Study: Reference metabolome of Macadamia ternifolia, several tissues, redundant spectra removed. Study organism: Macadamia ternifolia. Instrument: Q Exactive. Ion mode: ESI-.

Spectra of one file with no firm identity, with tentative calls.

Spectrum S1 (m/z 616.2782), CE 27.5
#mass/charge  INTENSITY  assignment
59.013  35
71.013  20
89.023  15
118.029  17  C7H4NO-
137.024  13  C7H5O3-
146.024  96
147.032  17  C8H5NO2-•
237.114  9  C13H17O4-
436.214  12  C26H30NO5-
616.278  100  C32H42NO11- precursor
Interpretation: Ion formula probably C32H42NO11-. (p = 0.69)

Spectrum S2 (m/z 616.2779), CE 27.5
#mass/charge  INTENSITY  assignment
59.013  7
71.013  11
136.016  47  C7H4O3-•
137.024  48  C7H5O3-
146.024  12
161.011  68
243.139  7  C16H19O2-
271.135  8  C17H19O3-
427.214  19  C25H31O6-
616.278  100  C32H42NO11- precursor
Interpretation: Ion formula probably C32H42NO11-. (p = 0.69)

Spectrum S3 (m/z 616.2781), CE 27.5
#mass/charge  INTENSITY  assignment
59.013  8
71.013  9
136.016  84  C7H4O3-•
137.025  8  C7H5O3-
146.024  6
147.032  12  C8H5NO2-•
161.011  45
162.019  9
427.213  22  C25H31O6-
616.278  100  C32H42NO11- precursor
Interpretation: Ion formula probably C32H42NO11-. (p = 0.69)

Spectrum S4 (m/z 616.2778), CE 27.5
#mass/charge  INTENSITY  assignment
59.013  14
121.065  15  C8H9O-
146.024  100
147.032  20  C8H5NO2-•
148.040  19  C8H6NO2-
198.093  13  C13H12NO-
237.113  43  C13H17O4-
409.203  13  C25H29O5-
418.204  32  C26H28NO4-
436.214  71  C26H30NO5-
Interpretation: Ion formula probably C32H42NO11-. (p = 0.69)

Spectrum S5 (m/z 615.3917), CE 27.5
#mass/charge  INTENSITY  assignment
163.113  8  C11H15O-
171.102  12  C9H15O3-
185.118  10  C10H17O3-
191.144  11  C13H19O-
245.191  22  C17H25O-
289.182  93  C18H25O3-
290.185  9
307.192  100  C18H27O4-
308.196  11
325.203  24  C18H29O5-
Interpretation: Ion formula probably C36H55O8-. (p = 0.81)

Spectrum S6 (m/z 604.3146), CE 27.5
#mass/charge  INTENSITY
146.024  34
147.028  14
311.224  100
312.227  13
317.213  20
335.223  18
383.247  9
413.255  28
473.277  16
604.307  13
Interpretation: No annotation.

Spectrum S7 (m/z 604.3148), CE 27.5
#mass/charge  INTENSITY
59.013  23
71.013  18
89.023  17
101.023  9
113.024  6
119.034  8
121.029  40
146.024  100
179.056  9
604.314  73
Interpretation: No confident match or formula.

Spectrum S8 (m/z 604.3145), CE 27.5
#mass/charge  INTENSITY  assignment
59.013  2
71.013  3
121.029  9
146.024  100
147.028  4
295.228  2
406.238  3
415.250  3
424.250  13  C26H34NO4-
604.314  23  C32H46NO10- precursor
Interpretation: Ion formula probably C32H46NO10-. (p = 0.58).
Ranked candidates for C32H47NO10 [M-H]-: 7% CCCCCC(OC1OC(CO)C(O)C(O)C1O)C(O)CC=CCCCCCCCC(=O)N1C(=O)c2ccccc2C1=O (in silico); 3% CCCCCC(O)C(CC=CCCCCCCCC(=O)N1C(=O)c2ccccc2C1=O)OC1OC(CO)C(O)C(O)C1O (in silico); 90% none of these
